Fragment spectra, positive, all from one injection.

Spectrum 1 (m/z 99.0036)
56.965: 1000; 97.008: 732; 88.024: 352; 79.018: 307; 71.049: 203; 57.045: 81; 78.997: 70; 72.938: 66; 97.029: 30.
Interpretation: Unknown. tR 306 s.

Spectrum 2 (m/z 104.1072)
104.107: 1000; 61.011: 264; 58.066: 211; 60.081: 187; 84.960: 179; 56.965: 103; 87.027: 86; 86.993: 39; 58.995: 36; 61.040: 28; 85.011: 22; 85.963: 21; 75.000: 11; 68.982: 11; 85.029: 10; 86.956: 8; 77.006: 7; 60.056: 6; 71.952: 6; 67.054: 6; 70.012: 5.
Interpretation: Best ion formula, uncertain: C5H14NO+. tR 307 s.

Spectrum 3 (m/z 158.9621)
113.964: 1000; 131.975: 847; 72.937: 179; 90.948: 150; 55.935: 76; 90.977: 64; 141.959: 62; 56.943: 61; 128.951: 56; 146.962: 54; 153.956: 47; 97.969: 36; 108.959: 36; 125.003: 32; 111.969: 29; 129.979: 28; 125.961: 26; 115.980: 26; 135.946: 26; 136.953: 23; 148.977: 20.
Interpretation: Reads as inorganic or metal-containing ion. Confidence 0.80. tR 308 s.

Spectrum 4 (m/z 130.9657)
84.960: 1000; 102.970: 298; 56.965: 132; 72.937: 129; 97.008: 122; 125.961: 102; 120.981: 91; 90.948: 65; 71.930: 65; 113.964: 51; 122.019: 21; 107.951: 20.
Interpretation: Reads as inorganic or metal-containing ion. Confidence 0.80. tR 309 s.

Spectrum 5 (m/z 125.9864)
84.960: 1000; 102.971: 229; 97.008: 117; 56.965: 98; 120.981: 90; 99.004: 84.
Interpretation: Reads as inorganic or metal-containing ion. Confidence 0.80. tR 311 s.

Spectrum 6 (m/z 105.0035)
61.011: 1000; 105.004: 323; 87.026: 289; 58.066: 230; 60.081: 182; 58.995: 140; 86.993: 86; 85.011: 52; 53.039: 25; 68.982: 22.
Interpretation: Unassigned. tR 316 s.

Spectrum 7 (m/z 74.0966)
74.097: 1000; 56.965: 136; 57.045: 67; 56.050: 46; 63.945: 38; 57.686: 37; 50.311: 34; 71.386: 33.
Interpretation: Best ion formula, uncertain: C4H12N+. tR 316 s.

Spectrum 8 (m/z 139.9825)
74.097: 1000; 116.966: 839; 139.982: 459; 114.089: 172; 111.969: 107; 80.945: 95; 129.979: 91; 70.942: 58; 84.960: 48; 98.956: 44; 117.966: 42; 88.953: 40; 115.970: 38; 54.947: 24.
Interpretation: Reads as inorganic or metal-containing ion. Confidence 0.80. tR 317 s.

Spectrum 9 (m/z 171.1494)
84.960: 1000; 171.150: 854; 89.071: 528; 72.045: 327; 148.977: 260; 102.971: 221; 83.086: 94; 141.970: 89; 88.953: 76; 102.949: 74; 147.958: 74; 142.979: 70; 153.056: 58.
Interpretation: Best ion formula, uncertain: C9H19N2O+. tR 317 s.

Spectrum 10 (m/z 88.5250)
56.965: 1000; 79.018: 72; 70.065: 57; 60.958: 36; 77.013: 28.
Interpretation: Not annotated. tR 318 s.

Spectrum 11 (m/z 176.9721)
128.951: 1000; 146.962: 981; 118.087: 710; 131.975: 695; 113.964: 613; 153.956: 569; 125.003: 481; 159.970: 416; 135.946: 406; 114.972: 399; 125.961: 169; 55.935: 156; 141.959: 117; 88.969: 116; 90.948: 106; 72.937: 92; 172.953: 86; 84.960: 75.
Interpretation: Reads as inorganic or metal-containing ion. Confidence 0.80. tR 319 s.

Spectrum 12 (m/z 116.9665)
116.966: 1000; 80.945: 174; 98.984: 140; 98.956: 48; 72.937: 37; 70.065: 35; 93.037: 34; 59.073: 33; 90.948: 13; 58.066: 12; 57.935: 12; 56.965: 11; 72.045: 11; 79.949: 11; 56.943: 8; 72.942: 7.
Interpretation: Reads as inorganic or metal-containing ion. Confidence 0.80. tR 320 s.

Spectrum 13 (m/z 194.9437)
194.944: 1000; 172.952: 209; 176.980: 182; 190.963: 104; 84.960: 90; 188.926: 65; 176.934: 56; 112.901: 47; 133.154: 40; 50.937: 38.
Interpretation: Reads as inorganic or metal-containing ion. Confidence 0.80. tR 320 s.

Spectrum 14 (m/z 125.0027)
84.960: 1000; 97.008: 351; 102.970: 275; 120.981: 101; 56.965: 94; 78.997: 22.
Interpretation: Reads as inorganic or metal-containing ion. Confidence 0.80. tR 322 s.

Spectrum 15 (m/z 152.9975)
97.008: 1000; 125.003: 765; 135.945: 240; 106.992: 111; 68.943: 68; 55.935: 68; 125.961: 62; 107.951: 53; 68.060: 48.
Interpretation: Precursor loses CO to 125.003, CH2O2 to 106.992. tR 322 s.

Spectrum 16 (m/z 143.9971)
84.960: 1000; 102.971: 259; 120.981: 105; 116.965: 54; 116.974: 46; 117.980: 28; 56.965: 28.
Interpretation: Reads as inorganic or metal-containing ion. Confidence 0.80. tR 324 s.

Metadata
Sample metadata: run type: pooled QC; method: positive mode, data-dependent MS2, Q Exactive
Project: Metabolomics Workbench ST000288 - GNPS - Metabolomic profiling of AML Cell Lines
Keywords: Metabolomics Workbench, ST000288, In vitro study
